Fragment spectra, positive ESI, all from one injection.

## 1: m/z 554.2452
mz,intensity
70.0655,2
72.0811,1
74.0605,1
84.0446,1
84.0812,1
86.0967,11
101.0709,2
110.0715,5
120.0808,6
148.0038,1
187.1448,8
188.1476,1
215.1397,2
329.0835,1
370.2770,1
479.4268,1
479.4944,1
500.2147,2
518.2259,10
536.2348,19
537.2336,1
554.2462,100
Precursor loses H2O to 536.2348, 2 H2O to 518.2259, 3 H2O to 500.2147. Low-mass fragments fit 120.0808 C8H10N+, 101.0709 C4H9N2O+, 86.0967 C5H12N+, 84.0812 C5H10N+, 84.0446 C4H6NO+, 74.0605 C3H8NO+, 72.0811 C4H10N+, 70.0655 C4H8N+. Tentative formulas, best first: C24H36N5O10+, score 0.23. Elutes at 3.7 min.

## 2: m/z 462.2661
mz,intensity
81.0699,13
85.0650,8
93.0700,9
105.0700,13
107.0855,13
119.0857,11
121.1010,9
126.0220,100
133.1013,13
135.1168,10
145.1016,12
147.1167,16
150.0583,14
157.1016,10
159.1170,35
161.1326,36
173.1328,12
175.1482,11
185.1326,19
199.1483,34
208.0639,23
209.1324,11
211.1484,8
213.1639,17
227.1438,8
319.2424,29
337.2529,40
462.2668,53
Best ion formula, uncertain: C26H40NO4S+. Elutes at 3.7 min.
Assigned peaks: 462.2668 precursor | 337.2529 C24H33O+ | 319.2424 C24H31+ | 227.1438 C16H19O+ | 213.1639 C16H21+ | 211.1484 C16H19+ | 209.1324 C16H17+ | 208.0639 C7H14NO4S+ | 199.1483 C15H19+ | 185.1326 C14H17+ | 175.1482 C13H19+ | 173.1328 C13H17+ | 161.1326 C12H17+ | 159.1170 C12H15+ | 157.1016 C12H13+ | 150.0583 C5H12NO2S+ | 147.1167 C11H15+ | 145.1016 C11H13+ | 135.1168 C10H15+ | 133.1013 C10H13+ | 126.0220 C2H8NO3S+ | 121.1010 C9H13+ | 119.0857 C9H11+ | 107.0855 C8H11+ | 105.0700 C8H9+ | 93.0700 C7H9+ | 85.0650 C5H9O+ | 81.0699 C6H9+

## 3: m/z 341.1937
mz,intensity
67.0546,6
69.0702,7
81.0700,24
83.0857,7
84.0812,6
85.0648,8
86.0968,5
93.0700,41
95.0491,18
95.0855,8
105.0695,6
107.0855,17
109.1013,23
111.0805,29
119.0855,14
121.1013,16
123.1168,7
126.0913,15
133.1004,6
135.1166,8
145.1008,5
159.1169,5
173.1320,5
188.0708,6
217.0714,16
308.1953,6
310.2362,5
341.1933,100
Low-mass fragments fit 173.1320 C13H17+, 159.1169 C12H15+, 145.1008 C11H13+, 135.1166 C10H15+, 133.1004 C10H13+, 123.1168 C9H15+, 121.1013 C9H13+, 119.0855 C9H11+, 109.1013 C8H13+, 107.0855 C8H11+, 105.0695 C8H9+, 95.0855 C7H11+, 93.0700 C7H9+, 86.0968 C5H12N+, 84.0812 C5H10N+, 83.0857 C6H11+, 81.0700 C6H9+, 69.0702 C5H9+, 67.0546 C5H7+. Elutes at 3.7 min.

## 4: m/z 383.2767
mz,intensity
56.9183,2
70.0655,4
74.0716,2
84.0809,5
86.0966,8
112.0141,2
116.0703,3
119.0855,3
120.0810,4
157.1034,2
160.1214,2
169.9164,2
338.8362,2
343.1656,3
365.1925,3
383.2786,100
Low-mass fragments fit 120.0810 C8H10N+, 119.0855 C9H11+, 116.0703 C5H10NO2+, 86.0966 C5H12N+, 84.0809 C5H10N+, 74.0716 C2H8N3+, 70.0655 C4H8N+. Tentative formulas, best first: C18H35N6O3+, score 0.08. Elutes at 3.6 min.

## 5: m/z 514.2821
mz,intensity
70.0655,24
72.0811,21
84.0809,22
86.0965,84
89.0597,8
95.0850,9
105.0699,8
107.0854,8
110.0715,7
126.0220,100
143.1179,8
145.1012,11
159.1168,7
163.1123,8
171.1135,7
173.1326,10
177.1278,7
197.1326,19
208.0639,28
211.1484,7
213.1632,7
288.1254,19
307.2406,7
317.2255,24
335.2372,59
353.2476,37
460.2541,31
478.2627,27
Likely formula C26H43NO7S ([M+H]+, ion C26H44NO7S+). Elutes at 3.6 min.
Ranked candidates for C26H43NO7S [M+H]+: 7-oxo-taurodeoxycholate, CC(CCC(=O)NCCS(=O)(=O)O)C1CCC2C3C(=O)CC4CC(O)CCC4(C)C3CC(O)C12C (15%) | CC(CCC(=O)NCCS(=O)(=O)O)C1CCC2C3C(=O)C(O)C4CC(O)CCC4(C)C3CCC12C (in silico) (4%) | CC(CCC(=O)NCCS(=O)(=O)O)C1CC(O)C2=C3CCC4CC(O)CCC4(C)C3CC(O)C21C (in silico) (3%) | other (78%)
Assigned peaks: 478.2627 C26H40NO5S+ (2 H2O lost) | 460.2541 C26H38NO4S+ (3 H2O lost) | 353.2476 C24H33O2+ | 335.2372 C24H31O+ | 317.2255 C24H29+ | 307.2406 C23H31+ | 288.1254 C13H22NO4S+ | 213.1632 C16H21+ | 211.1484 C16H19+ | 208.0639 C7H14NO4S+ | 197.1326 C15H17+ | 177.1278 C12H17O+ | 173.1326 C13H17+ | 163.1123 C11H15O+ | 159.1168 C12H15+ | 145.1012 C11H13+ | 126.0220 C2H8NO3S+ | 107.0854 C8H11+ | 105.0699 C8H9+ | 95.0850 C7H11+ | 86.0965 C5H12N+ | 84.0809 C5H10N+ | 72.0811 C4H10N+ | 70.0655 C4H8N+

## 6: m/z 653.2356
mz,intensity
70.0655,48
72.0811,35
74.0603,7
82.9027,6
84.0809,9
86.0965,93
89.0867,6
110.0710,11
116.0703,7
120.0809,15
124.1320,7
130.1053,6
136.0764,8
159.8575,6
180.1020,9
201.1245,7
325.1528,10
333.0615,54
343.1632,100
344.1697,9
Low-mass fragments fit 136.0764 C8H10NO+, 120.0809 C8H10N+, 116.0703 C5H10NO2+, 110.0710 C5H8N3+, 86.0965 C5H12N+, 84.0809 C5H10N+, 74.0603 C3H8NO+, 72.0811 C4H10N+, 70.0655 C4H8N+. Elutes at 3.6 min.

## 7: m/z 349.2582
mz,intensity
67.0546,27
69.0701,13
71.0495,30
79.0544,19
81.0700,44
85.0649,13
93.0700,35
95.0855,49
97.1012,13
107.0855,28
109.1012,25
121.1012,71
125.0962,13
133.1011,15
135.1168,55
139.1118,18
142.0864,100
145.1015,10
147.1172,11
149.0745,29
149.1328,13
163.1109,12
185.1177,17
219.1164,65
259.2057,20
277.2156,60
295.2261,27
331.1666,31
Likely formula C18H36O6 ([M+H]+, ion C18H37O6+). Class: Fatty Acyls. Elutes at 3.6 min.
Ranked candidates for C18H36O6 [M+H]+: 9,10,12,13-Tetrahydroxyoctadecanoic acid, CCCCCC(O)C(O)CC(O)C(O)CCCCCCCC(=O)O (19%) | O=C(O)CCCCCCCC(O)CCC(O)C(O)CCCCCO (in silico) (5%) | other (76%)
Assigned peaks: 295.2261 C18H31O3+ (3 H2O lost) | 277.2156 C18H29O2+ (H8O4 lost) | 259.2057 C18H27O+ (H10O5 lost) | 185.1177 C10H17O3+ | 163.1109 C11H15O+ | 149.1328 C11H17+ | 147.1172 C11H15+ | 145.1015 C11H13+ | 139.1118 C9H15O+ | 135.1168 C10H15+ | 133.1011 C10H13+ | 125.0962 C8H13O+ | 121.1012 C9H13+ | 109.1012 C8H13+ | 107.0855 C8H11+ | 97.1012 C7H13+ | 95.0855 C7H11+ | 93.0700 C7H9+ | 85.0649 C5H9O+ | 81.0700 C6H9+ | 79.0544 C6H7+ | 71.0495 C4H7O+ | 69.0701 C5H9+ | 67.0546 C5H7+

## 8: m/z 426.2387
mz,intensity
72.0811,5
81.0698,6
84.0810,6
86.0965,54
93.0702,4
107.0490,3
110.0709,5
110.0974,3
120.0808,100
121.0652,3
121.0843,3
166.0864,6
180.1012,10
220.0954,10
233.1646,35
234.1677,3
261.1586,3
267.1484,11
[M+H]+ of C24H31N3O4; a weak lead is Leu-Phe-Phe, CC(C)CC(N)C(=O)NC(Cc1ccccc1)C(=O)NC(Cc1ccccc1)C(=O)O or something close to it. Elutes at 3.6 min.
Ranked candidates for C24H31N3O4 [M+H]+: Phe-Leu-Phe, CC(C)CC(NC(=O)C(N)Cc1ccccc1)C(=O)NC(Cc1ccccc1)C(=O)O (25%) | Leu-Phe-Phe, CC(C)CC(N)C(=O)NC(Cc1ccccc1)C(=O)NC(Cc1ccccc1)C(=O)O (14%) | Phe-Phe-Leu, CC(C)CC(NC(=O)C(Cc1ccccc1)NC(=O)C(N)Cc1ccccc1)C(=O)O (4%) | Phe-Ile-Phe, CCC(C)C(NC(=O)C(N)Cc1ccccc1)C(=O)NC(Cc1ccccc1)C(=O)O (3%) | other (54%)
Assigned peaks: 267.1484 C17H19N2O+ | 233.1646 C14H21N2O+ | 180.1012 C10H14NO2+ | 166.0864 C9H12NO2+ | 120.0808 C8H10N+ | 110.0709 C5H8N3+ | 86.0965 C5H12N+ | 84.0810 C5H10N+ | 81.0698 C6H9+ | 72.0811 C4H10N+

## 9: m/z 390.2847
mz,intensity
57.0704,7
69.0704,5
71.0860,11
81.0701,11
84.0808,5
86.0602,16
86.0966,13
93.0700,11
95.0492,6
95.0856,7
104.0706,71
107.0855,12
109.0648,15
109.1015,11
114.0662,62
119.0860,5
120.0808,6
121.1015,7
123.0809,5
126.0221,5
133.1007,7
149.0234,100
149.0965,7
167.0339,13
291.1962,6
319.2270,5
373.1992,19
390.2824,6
Best ion formula, uncertain: C20H40NO6+. A better scan would help confirm this. Elutes at 3.7 min.
Assigned peaks: 390.2824 precursor | 319.2270 C20H31O3+ (H9NO3 lost) | 291.1962 C18H27O3+ (C2H13NO3 lost) | 167.0339 C8H7O4+ | 149.0965 C10H13O+ | 149.0234 C8H5O3+ | 133.1007 C10H13+ | 123.0809 C8H11O+ | 121.1015 C9H13+ | 119.0860 C9H11+ | 109.1015 C8H13+ | 109.0648 C7H9O+ | 107.0855 C8H11+ | 95.0856 C7H11+ | 95.0492 C6H7O+ | 93.0700 C7H9+ | 81.0701 C6H9+ | 71.0860 C5H11+ | 69.0704 C5H9+ | 57.0704 C4H9+

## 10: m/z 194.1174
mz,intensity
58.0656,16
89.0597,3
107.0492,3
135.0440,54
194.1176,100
Tentatively (4-carboxyphenyl)methyl-trimethylazanium, C[N+](C)(C)Cc1ccc(C(=O)O)cc1 (C11H16NO2, [M]+). Elutes at 3.6 min.
Ranked candidates for C11H16NO2 [M]+: (4-carboxyphenyl)methyl-trimethylazanium, C[N+](C)(C)Cc1ccc(C(=O)O)cc1 (58%) | (3-carboxyphenyl)methyl-trimethylazanium, C[N+](C)(C)Cc1cccc(C(=O)O)c1 (6%) | other (36%)
Assigned peaks: 194.1176 precursor | 135.0440 C8H7O2+ (C3H9N lost) | 107.0492 C7H7O+ (C4H9NO lost) | 58.0656 C3H8N+

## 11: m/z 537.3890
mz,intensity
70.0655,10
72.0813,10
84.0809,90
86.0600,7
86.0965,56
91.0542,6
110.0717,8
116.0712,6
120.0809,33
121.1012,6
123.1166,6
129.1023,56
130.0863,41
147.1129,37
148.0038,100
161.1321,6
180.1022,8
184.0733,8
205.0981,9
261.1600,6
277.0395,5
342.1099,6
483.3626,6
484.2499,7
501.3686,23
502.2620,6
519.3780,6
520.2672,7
Likely Lys-CA, CC(CCC(=O)NC(CCCCN)C(=O)O)C1CCC2C3C(O)CC4CC(O)CCC4(C)C3CC(O)C12C or a close isomer (C30H52N2O6, [M+H]+). Elutes at 3.6 min.
Ranked candidates for C30H52N2O6 [M+H]+: Lys-CA, CC(CCC(=O)NC(CCCCN)C(=O)O)C1CCC2C3C(O)CC4CC(O)CCC4(C)C3CC(O)C12C (30%) | other (70%)
Assigned peaks: 519.3780 C30H51N2O5+ (H2O lost) | 501.3686 C30H49N2O4+ (2 H2O lost) | 261.1600 C15H21N2O2+ | 205.0981 C11H13N2O2+ | 180.1022 C10H14NO2+ | 161.1321 C12H17+ | 147.1129 C6H15N2O2+ | 130.0863 C6H12NO2+ | 129.1023 C6H13N2O+ | 123.1166 C9H15+ | 121.1012 C9H13+ | 120.0809 C8H10N+ | 116.0712 C5H10NO2+ | 91.0542 C7H7+ | 86.0965 C5H12N+ | 86.0600 C4H8NO+ | 84.0809 C5H10N+ | 72.0813 C4H10N+ | 70.0655 C4H8N+

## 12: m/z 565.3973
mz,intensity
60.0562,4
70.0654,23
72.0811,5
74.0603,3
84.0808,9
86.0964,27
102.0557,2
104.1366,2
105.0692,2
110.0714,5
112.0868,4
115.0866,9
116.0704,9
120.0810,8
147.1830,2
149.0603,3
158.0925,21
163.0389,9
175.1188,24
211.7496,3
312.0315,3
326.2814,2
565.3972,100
[M+H]+ of C30H52N4O6; a weak lead is Arg-CA, CC(CCC(=O)NC(CCCNC(=N)N)C(=O)O)C1CCC2C3C(O)CC4CC(O)CCC4(C)C3CC(O)C12C or something close to it. Class: Steroids and steroid derivatives. A better scan would help confirm this. Elutes at 3.6 min.
Assigned peaks: 565.3972 precursor | 326.2814 C18H36N3O2+ | 175.1188 C6H15N4O2+ | 163.0389 C9H7O3+ | 158.0925 C6H12N3O2+ | 149.0603 C9H9O2+ | 120.0810 C8H10N+ | 116.0704 C5H10NO2+ | 115.0866 C5H11N2O+ | 112.0868 C5H10N3+ | 110.0714 C5H8N3+ | 105.0692 C8H9+ | 102.0557 C4H8NO2+ | 86.0964 C5H12N+ | 84.0808 C5H10N+ | 74.0603 C3H8NO+ | 72.0811 C4H10N+ | 70.0654 C4H8N+

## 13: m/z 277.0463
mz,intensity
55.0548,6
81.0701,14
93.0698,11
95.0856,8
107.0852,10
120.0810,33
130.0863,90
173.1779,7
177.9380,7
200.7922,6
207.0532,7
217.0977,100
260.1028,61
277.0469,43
Likely inorganic or metal-containing ion. A better scan would help confirm this. Elutes at 3.6 min.

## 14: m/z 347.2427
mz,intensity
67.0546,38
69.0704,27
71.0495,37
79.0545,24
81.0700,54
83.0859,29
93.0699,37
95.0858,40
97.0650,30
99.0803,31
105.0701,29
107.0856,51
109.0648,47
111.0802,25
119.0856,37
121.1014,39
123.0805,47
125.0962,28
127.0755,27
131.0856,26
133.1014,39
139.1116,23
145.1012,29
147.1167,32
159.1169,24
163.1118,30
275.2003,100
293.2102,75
A weak lead: FA 18:1;O4, C18H34O6, [M+H]+. Elutes at 3.7 min.
Assigned peaks: 293.2102 C18H29O3+ (3 H2O lost) | 275.2003 C18H27O2+ (H8O4 lost) | 163.1118 C11H15O+ | 159.1169 C12H15+ | 147.1167 C11H15+ | 145.1012 C11H13+ | 139.1116 C9H15O+ | 133.1014 C10H13+ | 131.0856 C10H11+ | 127.0755 C7H11O2+ | 125.0962 C8H13O+ | 123.0805 C8H11O+ | 121.1014 C9H13+ | 119.0856 C9H11+ | 111.0802 C7H11O+ | 109.0648 C7H9O+ | 107.0856 C8H11+ | 105.0701 C8H9+ | 99.0803 C6H11O+ | 97.0650 C6H9O+ | 95.0858 C7H11+ | 93.0699 C7H9+ | 83.0859 C6H11+ | 81.0700 C6H9+ | 79.0545 C6H7+ | 71.0495 C4H7O+ | 69.0704 C5H9+ | 67.0546 C5H7+

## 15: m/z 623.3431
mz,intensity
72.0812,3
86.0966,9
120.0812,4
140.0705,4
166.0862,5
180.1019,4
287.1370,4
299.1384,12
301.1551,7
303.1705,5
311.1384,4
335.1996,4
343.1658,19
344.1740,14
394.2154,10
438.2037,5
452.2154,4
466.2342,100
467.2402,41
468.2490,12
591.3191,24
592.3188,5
Best ion formula, uncertain: C34H47N4O7+. Elutes at 3.7 min.
Assigned peaks: 591.3191 C33H43N4O6+ (CH4O lost) | 468.2490 C26H34N3O5+ | 466.2342 C26H32N3O5+ | 438.2037 C24H28N3O5+ | 344.1740 C22H22N3O+ | 343.1658 C19H23N2O4+ | 335.1996 C23H27O2+ | 303.1705 C17H23N2O3+ | 301.1551 C17H21N2O3+ | 299.1384 C17H19N2O3+ | 180.1019 C10H14NO2+ | 166.0862 C9H12NO2+ | 120.0812 C8H10N+ | 86.0966 C5H12N+

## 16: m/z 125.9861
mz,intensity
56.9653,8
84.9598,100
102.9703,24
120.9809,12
Probably not a sample metabolite as such: calcium adduct ion, CaC3H4NO2+. Elutes at 3.6 min.

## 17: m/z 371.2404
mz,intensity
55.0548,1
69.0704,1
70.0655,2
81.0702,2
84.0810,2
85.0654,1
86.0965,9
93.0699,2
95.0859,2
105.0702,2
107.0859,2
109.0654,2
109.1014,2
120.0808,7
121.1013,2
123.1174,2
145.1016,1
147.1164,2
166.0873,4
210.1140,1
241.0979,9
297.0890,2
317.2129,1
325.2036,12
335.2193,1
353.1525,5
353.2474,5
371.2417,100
Precursor loses 2 H2O to 335.2193. Low-mass fragments fit 147.1164 C11H15+, 145.1016 C11H13+, 123.1174 C9H15+, 121.1013 C9H13+, 120.0808 C8H10N+, 109.1014 C8H13+, 109.0654 C7H9O+, 107.0859 C8H11+, 105.0702 C8H9+, 95.0859 C7H11+, 93.0699 C7H9+, 86.0965 C5H12N+, 85.0654 C5H9O+, 84.0810 C5H10N+, 81.0702 C6H9+, 70.0655 C4H8N+, 69.0704 C5H9+, 55.0548 C4H7+. Elutes at 3.6 min.

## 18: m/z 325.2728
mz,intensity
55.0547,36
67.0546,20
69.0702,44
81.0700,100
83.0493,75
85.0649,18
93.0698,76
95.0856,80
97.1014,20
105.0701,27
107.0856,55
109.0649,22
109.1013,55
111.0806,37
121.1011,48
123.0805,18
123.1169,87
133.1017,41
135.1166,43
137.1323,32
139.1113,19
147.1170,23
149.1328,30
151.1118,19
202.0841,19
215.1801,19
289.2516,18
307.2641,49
Precursor loses 2 H2O to 289.2516. Low-mass fragments fit 149.1328 C11H17+, 137.1323 C10H17+, 135.1166 C10H15+, 123.1169 C9H15+, 121.1011 C9H13+, 111.0806 C7H11O+, 109.1013 C8H13+, 107.0856 C8H11+, 105.0701 C8H9+, 97.1014 C7H13+, 95.0856 C7H11+, 93.0698 C7H9+, 81.0700 C6H9+, 69.0702 C5H9+, 67.0546 C5H7+, 55.0547 C4H7+. Elutes at 3.7 min.

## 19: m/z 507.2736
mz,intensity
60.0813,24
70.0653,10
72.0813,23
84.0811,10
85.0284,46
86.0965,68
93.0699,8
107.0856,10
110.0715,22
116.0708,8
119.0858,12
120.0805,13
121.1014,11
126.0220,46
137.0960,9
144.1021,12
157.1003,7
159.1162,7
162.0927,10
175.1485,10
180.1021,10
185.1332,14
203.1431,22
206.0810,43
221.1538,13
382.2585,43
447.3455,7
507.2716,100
Low-mass fragments fit 159.1162 C12H15+, 157.1003 C12H13+, 121.1014 C9H13+, 120.0805 C8H10N+, 119.0858 C9H11+, 116.0708 C5H10NO2+, 107.0856 C8H11+, 93.0699 C7H9+, 86.0965 C5H12N+, 85.0284 C4H5O2+, 84.0811 C5H10N+, 72.0813 C4H10N+, 70.0653 C4H8N+, 60.0813 C3H10N+. Elutes at 3.7 min.
